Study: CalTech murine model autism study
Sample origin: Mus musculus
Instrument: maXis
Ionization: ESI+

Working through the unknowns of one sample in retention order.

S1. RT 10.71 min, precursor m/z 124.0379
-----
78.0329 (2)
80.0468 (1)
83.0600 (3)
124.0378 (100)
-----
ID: Tentative composition C6H6NO2+. This scan alone may not settle the call.

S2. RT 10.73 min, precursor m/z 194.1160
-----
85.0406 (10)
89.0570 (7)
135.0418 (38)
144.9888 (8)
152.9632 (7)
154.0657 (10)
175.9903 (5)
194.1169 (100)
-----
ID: The ion is C11H16NO2+. This scan alone may not settle the call.

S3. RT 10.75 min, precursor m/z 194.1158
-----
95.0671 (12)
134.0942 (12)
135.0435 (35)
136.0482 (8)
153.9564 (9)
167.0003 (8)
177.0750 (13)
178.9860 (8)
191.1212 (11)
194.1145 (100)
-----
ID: The ion is C11H16NO2+. This scan alone may not settle the call.

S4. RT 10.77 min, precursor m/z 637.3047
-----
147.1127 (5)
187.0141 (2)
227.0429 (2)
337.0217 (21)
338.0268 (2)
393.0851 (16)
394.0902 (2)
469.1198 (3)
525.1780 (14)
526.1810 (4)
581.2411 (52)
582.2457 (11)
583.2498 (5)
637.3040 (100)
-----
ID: Tentative composition C33H51O8P2+. Confidence 0.58.
Possible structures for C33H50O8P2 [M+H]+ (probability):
0.28 CC(C)(C)c1ccc(OP2(=O)OCC3(CO2)COP(=O)(Oc2ccc(C(C)(C)C)cc2C(C)(C)C)OC3)c(C(C)(C)C)c1
0.72 other
Peaks:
393.0851: C15H23O8P2+
525.1780: C25H35O8P2+ (loss of C8H16)
581.2411: C29H43O8P2+ (loss of C4H8)
637.3040: C33H51O8P2+ (precursor)

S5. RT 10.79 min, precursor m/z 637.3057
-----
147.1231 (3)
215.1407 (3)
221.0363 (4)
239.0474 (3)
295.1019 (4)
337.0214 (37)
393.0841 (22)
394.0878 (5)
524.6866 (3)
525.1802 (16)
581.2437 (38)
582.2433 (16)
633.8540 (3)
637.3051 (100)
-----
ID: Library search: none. Formula: undetermined. Losses from the precursor: C4H8 to 581.2437. Fragments with one fitting formula: 147.1231 C5H15N4O+.

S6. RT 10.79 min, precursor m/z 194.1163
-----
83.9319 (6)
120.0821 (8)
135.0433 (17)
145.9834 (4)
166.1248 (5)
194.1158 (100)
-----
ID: Tentative composition C11H16NO2+.

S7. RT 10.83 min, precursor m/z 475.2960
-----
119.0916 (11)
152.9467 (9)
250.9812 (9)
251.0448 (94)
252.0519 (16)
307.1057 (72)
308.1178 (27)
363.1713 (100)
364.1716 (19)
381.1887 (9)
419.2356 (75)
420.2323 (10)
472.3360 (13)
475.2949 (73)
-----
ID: Tentative composition C28H44O4P+. This scan alone may not settle the call. Confidence 0.76.
Possible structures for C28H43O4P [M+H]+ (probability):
0.11 CC(C)(C)CC(C)(C)c1ccc(OP(=O)(O)Oc2ccc(C(C)(C)CC(C)(C)C)cc2)cc1
0.04 bis(2,4-ditert-butylphenyl) hydrogen phosphate, CC(C)(C)c1ccc(OP(=O)(O)Oc2ccc(C(C)(C)C)cc2C(C)(C)C)c(C(C)(C)C)c1
0.85 other
Peaks:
251.0448: C12H12O4P+
252.0519: C12H13O4P+•
307.1057: C16H20O4P+ (loss of C12H24)
363.1713: C20H28O4P+ (loss of C8H16)
475.2949: C28H44O4P+ (precursor)

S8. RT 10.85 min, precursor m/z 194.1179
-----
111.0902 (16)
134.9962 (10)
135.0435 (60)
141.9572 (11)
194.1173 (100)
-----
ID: Tentative composition C11H16NO2+. Confidence 0.83.
Peaks:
135.0435: C8H7O2+ (loss of C3H9N)
194.1173: C11H16NO2+ (precursor)

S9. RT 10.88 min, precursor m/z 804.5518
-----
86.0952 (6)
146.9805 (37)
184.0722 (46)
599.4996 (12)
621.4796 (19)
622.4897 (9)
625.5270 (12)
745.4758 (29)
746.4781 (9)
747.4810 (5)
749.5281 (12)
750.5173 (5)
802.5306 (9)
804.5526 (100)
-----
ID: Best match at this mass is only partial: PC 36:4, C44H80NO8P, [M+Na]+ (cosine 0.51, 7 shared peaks). Formula: undetermined. Losses from the precursor: 3 H2O to 750.5173, C3H9N to 745.4758. Fragments with one fitting formula: 86.0952 C5H12N+.

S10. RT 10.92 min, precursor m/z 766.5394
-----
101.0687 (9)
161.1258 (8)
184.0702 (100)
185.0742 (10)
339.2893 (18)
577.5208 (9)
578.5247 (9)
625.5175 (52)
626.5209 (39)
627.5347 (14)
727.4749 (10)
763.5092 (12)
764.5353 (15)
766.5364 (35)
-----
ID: Tentative composition C43H77NO8P+. Likely class: Glycerophospholipids. Confidence 0.88.
Peaks:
184.0702: C9H12O4+•
625.5175: C41H69O4+ (loss of C2H8NO4P)
626.5209: C37H73NO4P+ (loss of C6H4O4)
766.5364: C43H77NO8P+ (precursor)

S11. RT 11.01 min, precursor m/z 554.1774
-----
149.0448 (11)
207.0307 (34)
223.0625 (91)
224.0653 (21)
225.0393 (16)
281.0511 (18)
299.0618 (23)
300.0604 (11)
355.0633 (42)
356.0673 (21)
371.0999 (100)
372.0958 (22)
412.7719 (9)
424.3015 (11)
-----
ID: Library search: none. Formula: undetermined.

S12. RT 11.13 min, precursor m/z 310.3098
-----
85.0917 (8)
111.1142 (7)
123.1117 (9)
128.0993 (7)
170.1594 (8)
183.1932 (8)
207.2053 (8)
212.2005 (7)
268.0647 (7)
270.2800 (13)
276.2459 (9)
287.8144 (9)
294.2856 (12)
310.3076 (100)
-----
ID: Tentative composition C20H40NO+.

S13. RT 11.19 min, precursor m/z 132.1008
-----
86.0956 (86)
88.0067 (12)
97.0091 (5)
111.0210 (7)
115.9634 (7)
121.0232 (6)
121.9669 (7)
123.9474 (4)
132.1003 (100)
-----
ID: [M+H]+ of C6H13NO2; a weak lead is Leucine, CC(C)CC(N)C(=O)O or something close to it. Likely class: Carboxylic acids and derivatives. This scan alone may not settle the call. Confidence 0.62.
Possible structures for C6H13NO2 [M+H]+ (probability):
0.62 Leucine, CC(C)CC(N)C(=O)O
0.05 Isoleucine, CCC(C)C(N)C(=O)O
0.33 other
Peaks:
86.0956: C5H12N+ (loss of CH2O2)
132.1003: C6H14NO2+ (precursor)

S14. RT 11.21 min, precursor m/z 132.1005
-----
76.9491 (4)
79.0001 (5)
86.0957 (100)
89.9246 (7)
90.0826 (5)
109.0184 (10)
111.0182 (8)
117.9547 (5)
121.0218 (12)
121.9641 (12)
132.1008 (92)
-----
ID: C6H14NO2+; most likely C6H13NO2 as [M+H]+. No structure assigned. This scan alone may not settle the call. Confidence 0.72.
Possible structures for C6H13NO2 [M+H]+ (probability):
0.45 Leucine, CC(C)CC(N)C(=O)O
0.06 Isoleucine, CCC(C)C(N)C(=O)O
0.49 other
Peaks:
86.0957: C5H12N+ (loss of CH2O2)
132.1008: C6H14NO2+ (precursor)

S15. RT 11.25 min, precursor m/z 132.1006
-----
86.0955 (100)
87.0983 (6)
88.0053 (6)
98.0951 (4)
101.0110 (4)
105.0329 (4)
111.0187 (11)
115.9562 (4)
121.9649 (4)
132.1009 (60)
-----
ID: [M+H]+ of C6H13NO2; a weak lead is Leucine, CC(C)CC(N)C(=O)O or something close to it. Likely class: Carboxylic acids and derivatives. This scan alone may not settle the call. Confidence 0.55.
Possible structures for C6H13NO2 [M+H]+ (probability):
0.55 Leucine, CC(C)CC(N)C(=O)O
0.05 Isoleucine, CCC(C)C(N)C(=O)O
0.40 other
Peaks:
86.0955: C5H12N+ (loss of CH2O2)
132.1009: C6H14NO2+ (precursor)

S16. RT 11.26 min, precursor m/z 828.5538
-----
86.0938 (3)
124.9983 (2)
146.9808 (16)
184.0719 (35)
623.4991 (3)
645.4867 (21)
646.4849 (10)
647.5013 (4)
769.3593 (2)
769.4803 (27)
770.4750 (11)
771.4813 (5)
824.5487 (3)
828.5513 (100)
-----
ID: Tentative composition C46H80NNaO8P+. Likely class: Glycerophospholipids. Confidence 0.89.
Peaks:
146.9808: C2H5NaO4P+
645.4867: C43H65O4+ (loss of C3H15NNaO4P)
647.5013: C43H67O4+ (loss of C3H13NNaO4P)
770.4750: C43H72NaO8P+•
771.4813: C43H73NaO8P+ (loss of C3H7N)
828.5513: C46H80NNaO8P+ (precursor)

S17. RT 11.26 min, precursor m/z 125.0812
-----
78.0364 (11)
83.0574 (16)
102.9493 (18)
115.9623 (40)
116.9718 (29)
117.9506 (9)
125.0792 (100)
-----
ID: Tentative composition C5H9N4+. This scan alone may not settle the call.

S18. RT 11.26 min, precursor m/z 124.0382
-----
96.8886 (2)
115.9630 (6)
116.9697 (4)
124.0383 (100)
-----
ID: Tentative composition C6H6NO2+. This scan alone may not settle the call.

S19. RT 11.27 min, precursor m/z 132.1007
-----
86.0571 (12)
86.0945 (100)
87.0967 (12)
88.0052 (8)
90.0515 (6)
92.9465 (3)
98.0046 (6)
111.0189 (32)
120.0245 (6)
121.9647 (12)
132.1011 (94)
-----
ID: [M+H]+ of C6H13NO2; a weak lead is Leucine, CC(C)CC(N)C(=O)O or something close to it. This scan alone may not settle the call. Confidence 0.59.
Possible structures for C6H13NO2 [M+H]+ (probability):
0.59 Leucine, CC(C)CC(N)C(=O)O
0.05 Isoleucine, CCC(C)C(N)C(=O)O
0.36 other
Peaks:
86.0945: C5H12N+ (loss of CH2O2)
132.1011: C6H14NO2+ (precursor)

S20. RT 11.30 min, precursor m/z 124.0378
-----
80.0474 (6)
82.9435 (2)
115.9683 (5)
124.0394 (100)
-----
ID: Tentative composition C6H6NO2+. This scan alone may not settle the call.

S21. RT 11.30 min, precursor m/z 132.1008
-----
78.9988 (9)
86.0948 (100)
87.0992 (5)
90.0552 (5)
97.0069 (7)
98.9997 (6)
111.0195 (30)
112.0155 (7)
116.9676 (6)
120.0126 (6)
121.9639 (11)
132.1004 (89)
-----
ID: C6H14NO2+; most likely C6H13NO2 as [M+H]+. No structure assigned. This scan alone may not settle the call. Confidence 0.90.
Possible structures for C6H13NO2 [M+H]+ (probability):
0.16 Leucine, CC(C)CC(N)C(=O)O
0.03 Isoleucine, CCC(C)C(N)C(=O)O
0.81 other
Peaks:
86.0948: C5H12N+ (loss of CH2O2)
90.0552: C3H8NO2+ (loss of C3H6)
132.1004: C6H14NO2+ (precursor)

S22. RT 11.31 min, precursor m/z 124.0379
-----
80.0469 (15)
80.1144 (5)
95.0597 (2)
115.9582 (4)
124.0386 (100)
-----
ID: Tentative composition C6H6NO2+. This scan alone may not settle the call.

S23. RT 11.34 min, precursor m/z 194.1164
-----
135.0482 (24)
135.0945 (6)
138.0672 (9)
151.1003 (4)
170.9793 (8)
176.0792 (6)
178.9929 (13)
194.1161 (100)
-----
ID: Tentative composition C11H16NO2+.

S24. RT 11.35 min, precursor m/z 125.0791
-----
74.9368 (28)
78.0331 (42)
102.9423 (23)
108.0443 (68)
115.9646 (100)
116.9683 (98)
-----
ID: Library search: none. Formula: undetermined.

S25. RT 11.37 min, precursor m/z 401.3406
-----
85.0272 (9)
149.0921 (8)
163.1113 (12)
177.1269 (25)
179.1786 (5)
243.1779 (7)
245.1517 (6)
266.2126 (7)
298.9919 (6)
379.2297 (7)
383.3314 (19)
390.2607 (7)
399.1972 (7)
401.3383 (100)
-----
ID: The ion is C27H45O2+.

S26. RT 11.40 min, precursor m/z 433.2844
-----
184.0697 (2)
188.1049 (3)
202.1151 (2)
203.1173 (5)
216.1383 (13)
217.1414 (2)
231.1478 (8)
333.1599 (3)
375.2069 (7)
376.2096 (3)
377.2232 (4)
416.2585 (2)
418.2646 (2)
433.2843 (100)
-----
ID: Tentative composition C28H37N2O2+. This scan alone may not settle the call.

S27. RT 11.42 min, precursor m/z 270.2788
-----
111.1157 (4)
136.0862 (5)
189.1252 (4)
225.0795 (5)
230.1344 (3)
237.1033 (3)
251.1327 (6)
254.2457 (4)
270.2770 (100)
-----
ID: Tentative composition C17H36NO+. This scan alone may not settle the call.

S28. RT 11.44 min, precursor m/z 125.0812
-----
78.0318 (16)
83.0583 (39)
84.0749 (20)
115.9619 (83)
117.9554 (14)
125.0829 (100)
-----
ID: Tentative composition C5H9N4+. This scan alone may not settle the call.

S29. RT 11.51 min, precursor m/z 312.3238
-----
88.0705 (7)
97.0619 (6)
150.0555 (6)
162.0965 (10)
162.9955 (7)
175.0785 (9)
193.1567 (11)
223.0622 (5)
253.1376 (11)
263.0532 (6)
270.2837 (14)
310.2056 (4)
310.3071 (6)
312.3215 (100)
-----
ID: Tentative composition C20H42NO+. This scan alone may not settle the call.
